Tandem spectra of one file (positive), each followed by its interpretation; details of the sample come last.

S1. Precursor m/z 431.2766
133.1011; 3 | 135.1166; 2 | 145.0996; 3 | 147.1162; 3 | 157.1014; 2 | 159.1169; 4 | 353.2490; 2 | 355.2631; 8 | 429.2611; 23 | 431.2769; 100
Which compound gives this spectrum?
Peaks explained: 355.2631 C24H35O2+, 159.1169 C12H15+, 147.1162 C11H15+, 133.1011 C10H13+. The ion is C24H40NaO5+. Observed at 5.5 min.

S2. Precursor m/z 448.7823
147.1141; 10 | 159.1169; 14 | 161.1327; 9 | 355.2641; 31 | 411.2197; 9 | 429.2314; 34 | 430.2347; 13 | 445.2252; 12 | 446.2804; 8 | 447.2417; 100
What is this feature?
Low-mass fragments fit 161.1327 C12H17+, 159.1169 C12H15+. Observed at 5.5 min.

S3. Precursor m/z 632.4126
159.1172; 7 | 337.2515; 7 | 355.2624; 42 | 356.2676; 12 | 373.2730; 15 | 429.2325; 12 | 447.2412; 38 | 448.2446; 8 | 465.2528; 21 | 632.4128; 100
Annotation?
Low-mass fragments fit 159.1172 C12H15+. Observed at 5.5 min.

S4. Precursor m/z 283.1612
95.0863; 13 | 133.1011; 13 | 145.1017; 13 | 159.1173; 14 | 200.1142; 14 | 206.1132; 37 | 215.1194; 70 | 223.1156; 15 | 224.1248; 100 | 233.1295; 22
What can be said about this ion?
Unassigned. Observed at 5.5 min.

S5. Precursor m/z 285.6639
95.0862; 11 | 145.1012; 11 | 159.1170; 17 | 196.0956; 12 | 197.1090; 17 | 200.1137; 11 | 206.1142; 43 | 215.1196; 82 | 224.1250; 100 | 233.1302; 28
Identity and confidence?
Unknown. Observed at 5.5 min.

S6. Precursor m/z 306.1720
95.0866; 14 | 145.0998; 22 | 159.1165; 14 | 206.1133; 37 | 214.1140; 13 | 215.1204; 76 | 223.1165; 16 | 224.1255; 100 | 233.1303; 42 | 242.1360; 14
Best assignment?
Low-mass fragments fit 159.1165 C12H15+. Observed at 5.6 min.

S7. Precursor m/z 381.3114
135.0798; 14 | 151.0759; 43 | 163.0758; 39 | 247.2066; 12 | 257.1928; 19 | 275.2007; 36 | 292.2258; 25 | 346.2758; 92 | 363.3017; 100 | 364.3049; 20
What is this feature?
Precursor loses H2O to 363.3017. Assigned ions: 363.3017 C22H39N2O2+, 163.0758 C10H11O2+, 151.0759 C9H11O2+, 135.0798 C9H11O+. Best ion formula, uncertain: C22H41N2O3+. Observed at 5.7 min.

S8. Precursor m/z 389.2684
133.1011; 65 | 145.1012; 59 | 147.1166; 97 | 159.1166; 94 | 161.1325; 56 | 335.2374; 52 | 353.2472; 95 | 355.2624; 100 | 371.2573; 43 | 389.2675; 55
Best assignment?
Precursor loses H2O to 371.2573, 2 H2O to 353.2472, 3 H2O to 335.2374. The ion is C24H37O4+. Class: Steroids and steroid derivatives. (p = 0.99). Observed at 5.7 min.

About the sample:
Organism or sample type: Mus musculus
Instrument: maXis
Preparation in this study: C18 reversed-phase UHPLC, Bruker maXis Impact QTOF, positive polarity LC-MS/MS.
This injection: method: C18 reversed-phase UHPLC, positive mode, maXis Impact
Dataset: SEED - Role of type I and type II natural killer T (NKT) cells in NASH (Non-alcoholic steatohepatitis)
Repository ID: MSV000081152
